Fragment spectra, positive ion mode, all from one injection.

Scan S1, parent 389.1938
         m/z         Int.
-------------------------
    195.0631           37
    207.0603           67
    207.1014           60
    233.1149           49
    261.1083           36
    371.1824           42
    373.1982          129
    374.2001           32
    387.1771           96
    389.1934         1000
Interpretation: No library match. Formula: undetermined. Precursor loses H2O to 371.1824. Retention time: 4.9 min.

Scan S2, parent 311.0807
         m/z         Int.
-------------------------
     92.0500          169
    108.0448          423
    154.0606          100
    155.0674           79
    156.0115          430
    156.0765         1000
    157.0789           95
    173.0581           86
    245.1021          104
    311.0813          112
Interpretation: [M+H]+ of C12H14N4O4S, probably Sulfadimethoxine, COc1cc(NS(=O)(=O)c2ccc(N)cc2)nc(OC)n1. Likely class: Benzene and substituted derivatives. Retention time: 4.9 min.
Peak assignments: 92.0500 C6H6N+ (piece *c1ccc(N)cc1) | 108.0448 C6H6NO+ | 154.0606 C6H8N3O2+ (piece *Nc1cc(OC)nc(OC)n1) | 156.0115 C6H6NO2S+ (piece *S(=O)(=O)c1ccc(N)cc1) | 156.0765 C6H10N3O2+ (piece *Nc1cc(OC)nc(OC)n1) | 311.0813 precursor
Possible structures for C12H14N4O4S [M+H]+ (probability): Sulfadimethoxine, COc1cc(NS(=O)(=O)c2ccc(N)cc2)nc(OC)n1: 0.78 | sulphamoprine, COc1cc(OC)nc(NS(=O)(=O)c2ccc(N)cc2)n1: 0.09 | Sulfadoxine, COc1ncnc(NS(=O)(=O)c2ccc(N)cc2)c1OC: 0.05 | something else: 0.08

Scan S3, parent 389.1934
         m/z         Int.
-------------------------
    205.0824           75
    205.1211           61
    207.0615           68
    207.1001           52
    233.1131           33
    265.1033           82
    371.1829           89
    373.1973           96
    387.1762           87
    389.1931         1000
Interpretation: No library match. Ranked ion formulas (unconfirmed): C17H29N2O8+ (score 0.13, explains 70%). Precursor loses H2O to 371.1829. Retention time: 4.9 min.

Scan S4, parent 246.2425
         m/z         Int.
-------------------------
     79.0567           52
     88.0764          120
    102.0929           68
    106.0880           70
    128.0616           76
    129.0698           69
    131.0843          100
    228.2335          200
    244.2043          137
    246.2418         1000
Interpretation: Tentative composition C14H32NO2+. Retention time: 5.0 min.

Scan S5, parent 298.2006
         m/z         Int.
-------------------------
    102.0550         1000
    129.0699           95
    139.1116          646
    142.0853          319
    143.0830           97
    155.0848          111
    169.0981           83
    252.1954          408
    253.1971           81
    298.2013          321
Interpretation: Likely formula C16H27NO4 ([M+H]+, ion C16H28NO4+). Retention time: 5.0 min.
Peak assignments: 102.0550 C4H8NO2+ | 129.0699 C10H9+ | 139.1116 C9H15O+ | 142.0853 C7H12NO2+ | 155.0848 C12H11+ | 252.1954 C15H26NO2+ loss of CH2O2 | 298.2013 precursor
Possible structures for C16H27NO4 [M+H]+ (probability): 3-oxo-C12 homoserine lactone, CCCCCCCCCC(=O)CC(=O)NC1CCOC1=O: 0.22 | something else: 0.78

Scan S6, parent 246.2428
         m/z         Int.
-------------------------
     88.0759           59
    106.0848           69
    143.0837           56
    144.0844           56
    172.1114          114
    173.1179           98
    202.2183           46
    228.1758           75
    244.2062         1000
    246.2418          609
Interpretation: Composition C14H32NO2+; not identified further. This scan alone may not settle the call. Much of the strong signal is not assigned to this ion. Retention time: 5.0 min.

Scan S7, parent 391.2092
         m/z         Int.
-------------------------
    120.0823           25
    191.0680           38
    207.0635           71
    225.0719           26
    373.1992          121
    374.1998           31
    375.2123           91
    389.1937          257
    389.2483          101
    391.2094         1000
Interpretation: Tentative composition C20H32NaO6+. Retention time: 5.0 min.

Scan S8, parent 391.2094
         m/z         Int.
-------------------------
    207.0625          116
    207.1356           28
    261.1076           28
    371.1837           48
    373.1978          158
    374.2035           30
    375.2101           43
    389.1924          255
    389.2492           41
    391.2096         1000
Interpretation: Composition C20H32NaO6+; not identified further. Retention time: 5.0 min.

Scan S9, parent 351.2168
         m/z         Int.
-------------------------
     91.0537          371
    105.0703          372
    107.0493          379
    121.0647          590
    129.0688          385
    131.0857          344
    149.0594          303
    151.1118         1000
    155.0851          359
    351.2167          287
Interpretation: Likely formula C20H30O5 ([M+H]+, ion C20H31O5+). Retention time: 5.0 min.
Peak assignments: 91.0537 C7H7+ | 105.0703 C8H9+ | 107.0493 C7H7O+ | 121.0647 C8H9O+ | 131.0857 C10H11+ | 149.0594 C9H9O2+ | 151.1118 C10H15O+ | 155.0851 C12H11+ | 351.2167 precursor

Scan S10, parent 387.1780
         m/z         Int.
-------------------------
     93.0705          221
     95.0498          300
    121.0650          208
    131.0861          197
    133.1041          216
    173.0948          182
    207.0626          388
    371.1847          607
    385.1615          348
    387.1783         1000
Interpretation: Likely formula C20H28O6 ([M+Na]+, ion C20H28NaO6+). Retention time: 5.1 min.
Peak assignments: 93.0705 C7H9+ | 95.0498 C6H7O+ | 121.0650 C8H9O+ | 131.0861 C10H11+ | 207.0626 C9H12NaO4+ | 387.1783 precursor

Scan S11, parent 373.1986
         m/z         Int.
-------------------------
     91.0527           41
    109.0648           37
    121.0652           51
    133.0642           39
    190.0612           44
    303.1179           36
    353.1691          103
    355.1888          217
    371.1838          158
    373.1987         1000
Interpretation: Likely formula C20H30O5 ([M+Na]+, ion C20H30NaO5+). Retention time: 5.1 min.
Peak assignments: 109.0648 C7H9O+ | 121.0652 C8H9O+ | 133.0642 C9H9O+ | 355.1888 C20H28NaO4+ loss of H2O | 373.1987 precursor

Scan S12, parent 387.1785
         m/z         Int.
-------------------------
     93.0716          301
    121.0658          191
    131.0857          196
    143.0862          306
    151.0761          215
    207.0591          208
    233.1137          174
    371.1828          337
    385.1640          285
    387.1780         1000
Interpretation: Tentative composition C20H28NaO6+. Retention time: 5.1 min.

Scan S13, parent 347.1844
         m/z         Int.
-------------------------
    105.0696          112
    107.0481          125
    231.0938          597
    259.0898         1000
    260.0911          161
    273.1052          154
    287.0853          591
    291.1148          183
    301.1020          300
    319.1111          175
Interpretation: Composition C20H27O5+; not identified further. This scan alone may not settle the call. Much of the strong signal is not assigned to this ion. Retention time: 5.1 min.

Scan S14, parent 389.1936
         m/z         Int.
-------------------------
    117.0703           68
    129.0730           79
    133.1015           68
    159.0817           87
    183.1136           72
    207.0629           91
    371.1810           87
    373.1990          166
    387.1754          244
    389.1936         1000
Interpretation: Composition C20H30NaO6+; not identified further. Retention time: 5.2 min.

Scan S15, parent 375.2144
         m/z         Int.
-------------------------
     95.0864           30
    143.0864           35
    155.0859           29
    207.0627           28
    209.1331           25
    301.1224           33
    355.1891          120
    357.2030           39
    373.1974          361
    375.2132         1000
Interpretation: Likely formula C20H32O5 ([M+Na]+, ion C20H32NaO5+). Retention time: 5.2 min.

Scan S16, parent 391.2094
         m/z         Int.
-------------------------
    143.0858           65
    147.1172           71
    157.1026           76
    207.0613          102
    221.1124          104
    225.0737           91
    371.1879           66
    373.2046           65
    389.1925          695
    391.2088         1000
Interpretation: Tentative composition C20H32NaO6+. Retention time: 5.2 min.

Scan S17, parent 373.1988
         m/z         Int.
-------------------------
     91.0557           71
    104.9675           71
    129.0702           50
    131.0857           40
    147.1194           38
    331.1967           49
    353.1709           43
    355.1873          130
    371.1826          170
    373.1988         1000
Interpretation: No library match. Formula: undetermined. Precursor loses H2O to 355.1873. Small ions: 131.0857 C10H11+, 129.0702 C10H9+. Retention time: 5.3 min.

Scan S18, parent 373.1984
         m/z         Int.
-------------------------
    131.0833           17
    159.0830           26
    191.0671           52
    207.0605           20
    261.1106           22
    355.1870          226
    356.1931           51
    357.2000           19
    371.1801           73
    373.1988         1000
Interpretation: Likely formula C20H30O5 ([M+Na]+, ion C20H30NaO5+). Retention time: 5.4 min.
Peak assignments: 191.0671 C9H12NaO3+ | 261.1106 C13H18NaO4+ | 355.1870 C20H28NaO4+ loss of H2O | 373.1988 precursor

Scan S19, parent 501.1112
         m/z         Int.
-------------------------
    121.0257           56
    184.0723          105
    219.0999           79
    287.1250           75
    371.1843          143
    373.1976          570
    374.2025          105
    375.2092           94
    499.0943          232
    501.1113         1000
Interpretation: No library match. Formula: undetermined. Retention time: 5.4 min.

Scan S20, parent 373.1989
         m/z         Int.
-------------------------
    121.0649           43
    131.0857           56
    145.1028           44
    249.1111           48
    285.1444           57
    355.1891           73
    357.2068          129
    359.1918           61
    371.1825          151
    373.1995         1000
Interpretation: Tentative composition C20H30NaO5+. Retention time: 5.5 min.

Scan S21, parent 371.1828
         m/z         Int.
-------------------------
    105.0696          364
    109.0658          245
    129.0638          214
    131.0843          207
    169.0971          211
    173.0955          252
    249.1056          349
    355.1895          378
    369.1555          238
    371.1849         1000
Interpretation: Tentative composition C20H28NaO5+. Retention time: 5.6 min.

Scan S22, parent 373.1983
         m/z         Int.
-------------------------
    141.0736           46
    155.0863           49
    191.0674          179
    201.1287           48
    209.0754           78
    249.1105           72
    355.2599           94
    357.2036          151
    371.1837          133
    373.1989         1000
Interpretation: Composition C20H30NaO5+; not identified further. Retention time: 5.6 min.

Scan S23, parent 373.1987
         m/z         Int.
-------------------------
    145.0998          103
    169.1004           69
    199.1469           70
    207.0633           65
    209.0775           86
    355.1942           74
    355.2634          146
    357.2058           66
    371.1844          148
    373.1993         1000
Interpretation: Composition C20H30NaO5+; not identified further. Retention time: 5.7 min.

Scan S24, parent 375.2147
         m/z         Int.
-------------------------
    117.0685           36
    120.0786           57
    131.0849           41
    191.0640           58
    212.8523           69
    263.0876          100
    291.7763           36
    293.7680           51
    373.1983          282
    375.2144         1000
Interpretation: Tentative composition C20H32NaO5+. Retention time: 5.8 min.

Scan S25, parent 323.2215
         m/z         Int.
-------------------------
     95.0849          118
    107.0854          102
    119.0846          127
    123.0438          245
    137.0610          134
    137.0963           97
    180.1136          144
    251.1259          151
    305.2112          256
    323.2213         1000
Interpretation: Likely formula C19H30O4 ([M+H]+, ion C19H31O4+). Retention time: 6.1 min.
Peak assignments: 95.0849 C7H11+ | 107.0854 C8H11+ | 119.0846 C9H11+ | 123.0438 C7H7O2+ | 137.0963 C9H13O+ | 180.1136 C11H16O2+• | 305.2112 C19H29O3+ loss of H2O | 323.2213 precursor
Possible structures for C19H30O4 [M+H]+ (probability): CC1=C(C(C)(C)C)OC2OC3(C)CCC4C(C)CCC1C24OO3: 0.09 | monacolin L acid, CC1C=C2C=CC(C)C(CCC(O)CC(O)CC(=O)O)C2CC1: 0.04 | something else: 0.87

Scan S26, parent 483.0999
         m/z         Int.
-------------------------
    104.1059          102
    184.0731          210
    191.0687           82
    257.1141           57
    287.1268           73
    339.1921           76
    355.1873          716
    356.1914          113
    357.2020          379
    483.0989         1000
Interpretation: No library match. Formula: undetermined. Retention time: 6.3 min.

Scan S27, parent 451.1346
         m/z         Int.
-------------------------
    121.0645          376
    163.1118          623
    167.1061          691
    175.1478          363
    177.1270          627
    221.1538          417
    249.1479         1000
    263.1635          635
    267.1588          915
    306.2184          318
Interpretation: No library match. Formula: undetermined. Small ions: 163.1118 C11H15O+. Retention time: 7.0 min.

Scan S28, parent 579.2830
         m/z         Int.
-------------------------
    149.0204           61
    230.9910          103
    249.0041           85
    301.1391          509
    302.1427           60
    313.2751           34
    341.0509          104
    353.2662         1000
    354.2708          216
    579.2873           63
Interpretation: Composition C25H48NaO11S+; not identified further. This scan alone may not settle the call. Retention time: 7.2 min.
Peak assignments: 341.0509 C9H18NaO10S+ | 353.2662 C19H38NaO4+ | 579.2873 precursor

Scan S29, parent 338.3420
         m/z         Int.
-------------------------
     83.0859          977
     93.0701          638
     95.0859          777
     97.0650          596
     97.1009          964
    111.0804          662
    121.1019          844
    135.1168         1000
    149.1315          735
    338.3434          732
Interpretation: Likely formula C22H43NO ([M+H]+, ion C22H44NO+). Likely class: Fatty Acyls. Retention time: 9.5 min.
Peak assignments: 83.0859 C6H11+ | 93.0701 C7H9+ | 95.0859 C7H11+ | 97.0650 C6H9O+ | 97.1009 C7H13+ | 111.0804 C7H11O+ | 121.1019 C9H13+ | 135.1168 C10H15+ | 149.1315 C11H17+ | 338.3434 precursor

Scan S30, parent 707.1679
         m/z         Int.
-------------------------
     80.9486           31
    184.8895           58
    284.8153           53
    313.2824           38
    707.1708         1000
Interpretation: Reads as siloxane background ion. This scan alone may not settle the call. Retention time: 9.7 min.

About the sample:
Sample origin: Asparagopsis armata
MS platform: maXis
Preparation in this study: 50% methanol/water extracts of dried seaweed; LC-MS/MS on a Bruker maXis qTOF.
Material: seaweed thallus
Extract: 50% methanol/water
Title: Macroalgae samples from Kona, HI
